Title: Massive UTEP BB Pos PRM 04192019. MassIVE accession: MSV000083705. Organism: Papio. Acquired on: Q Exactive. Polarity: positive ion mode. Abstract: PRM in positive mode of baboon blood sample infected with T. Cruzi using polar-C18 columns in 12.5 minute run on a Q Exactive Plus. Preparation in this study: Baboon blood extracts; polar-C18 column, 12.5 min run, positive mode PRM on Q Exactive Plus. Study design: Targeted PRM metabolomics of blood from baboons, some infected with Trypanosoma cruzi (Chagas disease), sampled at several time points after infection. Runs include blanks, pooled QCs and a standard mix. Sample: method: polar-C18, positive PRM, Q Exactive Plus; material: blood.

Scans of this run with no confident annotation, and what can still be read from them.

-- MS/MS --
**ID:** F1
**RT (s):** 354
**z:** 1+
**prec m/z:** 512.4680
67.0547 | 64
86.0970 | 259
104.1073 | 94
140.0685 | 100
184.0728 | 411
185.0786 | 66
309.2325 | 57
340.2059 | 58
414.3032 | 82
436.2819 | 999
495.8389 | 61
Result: Low-mass fragments fit 104.1073 C5H14NO+, 86.0970 C5H12N+, 67.0547 C5H7+. Formula: undetermined. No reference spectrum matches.

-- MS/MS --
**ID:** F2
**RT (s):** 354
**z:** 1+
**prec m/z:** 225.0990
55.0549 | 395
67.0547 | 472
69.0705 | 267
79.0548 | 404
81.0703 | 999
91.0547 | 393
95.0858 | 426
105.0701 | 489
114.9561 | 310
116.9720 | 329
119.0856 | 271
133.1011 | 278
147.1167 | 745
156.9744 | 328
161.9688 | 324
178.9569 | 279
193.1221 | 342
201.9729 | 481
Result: Low-mass fragments fit 119.0856 C9H11+, 105.0701 C8H9+, 95.0858 C7H11+, 91.0547 C7H7+, 81.0703 C6H9+, 79.0548 C6H7+, 69.0705 C5H9+, 67.0547 C5H7+, 55.0549 C4H7+. Possible markers: 91.0547 (benzyl or tropylium). Formula: undetermined. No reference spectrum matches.

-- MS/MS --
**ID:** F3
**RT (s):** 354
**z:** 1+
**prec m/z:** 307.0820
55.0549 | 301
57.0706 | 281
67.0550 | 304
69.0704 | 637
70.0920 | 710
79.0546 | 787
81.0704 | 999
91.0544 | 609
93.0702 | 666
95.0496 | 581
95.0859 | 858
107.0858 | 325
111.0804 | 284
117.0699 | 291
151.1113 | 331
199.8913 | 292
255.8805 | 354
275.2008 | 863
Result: Low-mass fragments fit 107.0858 C8H11+, 95.0859 C7H11+, 93.0702 C7H9+, 91.0544 C7H7+, 81.0704 C6H9+, 79.0546 C6H7+, 69.0704 C5H9+, 67.0550 C5H7+, 57.0706 C4H9+, 55.0549 C4H7+. Possible markers: 91.0544 (benzyl or tropylium). Formula: undetermined. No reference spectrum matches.

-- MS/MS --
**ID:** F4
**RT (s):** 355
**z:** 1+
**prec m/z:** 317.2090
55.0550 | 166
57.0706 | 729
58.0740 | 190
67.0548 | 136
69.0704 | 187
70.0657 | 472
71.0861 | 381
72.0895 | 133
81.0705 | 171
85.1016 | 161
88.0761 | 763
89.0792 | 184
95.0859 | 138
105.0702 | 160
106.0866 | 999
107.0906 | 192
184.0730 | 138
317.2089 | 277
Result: Low-mass fragments fit 106.0866 C4H12NO2+, 105.0702 C8H9+, 95.0859 C7H11+, 88.0761 C4H10NO+, 85.1016 C6H13+, 81.0705 C6H9+, 71.0861 C5H11+, 70.0657 C4H8N+, 69.0704 C5H9+, 67.0548 C5H7+, 57.0706 C4H9+, 55.0550 C4H7+. Possible markers: 70.0657 (proline immonium). Ranked ion formulas (unconfirmed): C15H29N2O5+ 0.38. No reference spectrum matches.

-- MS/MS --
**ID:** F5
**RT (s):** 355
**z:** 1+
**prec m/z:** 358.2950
55.0550 | 705 C4H7+
67.0549 | 738 C5H7+
79.0549 | 313 C6H7+
81.0702 | 999 C6H9+
85.0287 | 297 C4H5O2+
91.0548 | 216 C7H7+
93.0703 | 594 C7H9+
95.0858 | 825 C7H11+
105.0704 | 293 C8H9+
107.0857 | 333 C8H11+
109.1014 | 307 C8H13+
119.0855 | 268 C9H11+
121.1014 | 238 C9H13+
131.0858 | 220 C10H11+
131.9744 | 233
133.1011 | 323 C10H13+
341.2083 | 530
342.1974 | 539
Result: Ion formula probably C20H40NO4+.

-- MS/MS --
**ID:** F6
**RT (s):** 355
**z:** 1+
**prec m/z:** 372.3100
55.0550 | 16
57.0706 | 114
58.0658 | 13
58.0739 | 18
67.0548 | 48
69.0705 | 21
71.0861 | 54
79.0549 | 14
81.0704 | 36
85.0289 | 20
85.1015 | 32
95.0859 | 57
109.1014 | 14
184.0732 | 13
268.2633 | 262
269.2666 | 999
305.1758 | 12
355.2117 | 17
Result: Ion formula probably C21H42NO4+. A better scan would help confirm this.

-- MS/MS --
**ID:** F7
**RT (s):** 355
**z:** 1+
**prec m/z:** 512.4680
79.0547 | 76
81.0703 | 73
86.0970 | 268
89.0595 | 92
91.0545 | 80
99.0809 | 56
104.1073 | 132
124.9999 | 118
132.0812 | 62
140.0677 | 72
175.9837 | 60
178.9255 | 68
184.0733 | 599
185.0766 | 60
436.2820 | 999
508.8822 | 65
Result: Low-mass fragments fit 132.0812 C9H10N+, 104.1073 C5H14NO+, 91.0545 C7H7+, 89.0595 C4H9O2+, 86.0970 C5H12N+, 81.0703 C6H9+, 79.0547 C6H7+. Formula: undetermined. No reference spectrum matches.

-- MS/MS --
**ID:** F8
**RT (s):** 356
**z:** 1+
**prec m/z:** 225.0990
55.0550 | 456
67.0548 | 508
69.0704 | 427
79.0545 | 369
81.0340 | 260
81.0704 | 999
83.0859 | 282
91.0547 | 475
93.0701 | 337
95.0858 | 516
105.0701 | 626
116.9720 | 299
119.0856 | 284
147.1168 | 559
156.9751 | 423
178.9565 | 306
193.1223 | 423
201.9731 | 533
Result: Low-mass fragments fit 105.0701 C8H9+, 95.0858 C7H11+, 93.0701 C7H9+, 91.0547 C7H7+, 83.0859 C6H11+, 81.0704 C6H9+, 79.0545 C6H7+, 69.0704 C5H9+, 67.0548 C5H7+, 55.0550 C4H7+. Possible markers: 91.0547 (benzyl or tropylium). Formula: undetermined. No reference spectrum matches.
